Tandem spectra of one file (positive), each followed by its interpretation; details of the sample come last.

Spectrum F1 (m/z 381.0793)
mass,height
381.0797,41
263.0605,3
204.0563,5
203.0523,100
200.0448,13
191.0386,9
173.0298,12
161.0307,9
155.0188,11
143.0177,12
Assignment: Ion formula C15H18NaO10+; adduct and structure open. This scan alone may not settle the call. Confidence 0.91. Retention time: 0.2 min.
Peak assignments: 381.0797: precursor | 203.0523: C6H12NaO6+ | 200.0448: C10H9NaO3+• | 173.0298: C3H9O8+ | 155.0188: C3H7O7+ | 143.0177: C2H7O7+

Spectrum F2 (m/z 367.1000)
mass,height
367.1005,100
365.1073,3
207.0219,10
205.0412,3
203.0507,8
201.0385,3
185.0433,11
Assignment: Ion formula C15H20NaO9+; adduct and structure open. This scan alone may not settle the call. Retention time: 0.7 min.

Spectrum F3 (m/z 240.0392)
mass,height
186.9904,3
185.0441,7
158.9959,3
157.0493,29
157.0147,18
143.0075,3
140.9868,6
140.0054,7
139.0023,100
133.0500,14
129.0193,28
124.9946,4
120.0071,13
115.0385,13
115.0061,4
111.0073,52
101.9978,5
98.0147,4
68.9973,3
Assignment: Low-mass fragments fit 111.0073 C5H3O3+. Retention time: 0.9 min.

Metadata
Source given for the study: food metagenome
Instrument: maXis
Run details: method: dilution 1x; material: raspberry
Project: GFOP - subsets - Qemistree
Keywords: food, global foodomics
MassIVE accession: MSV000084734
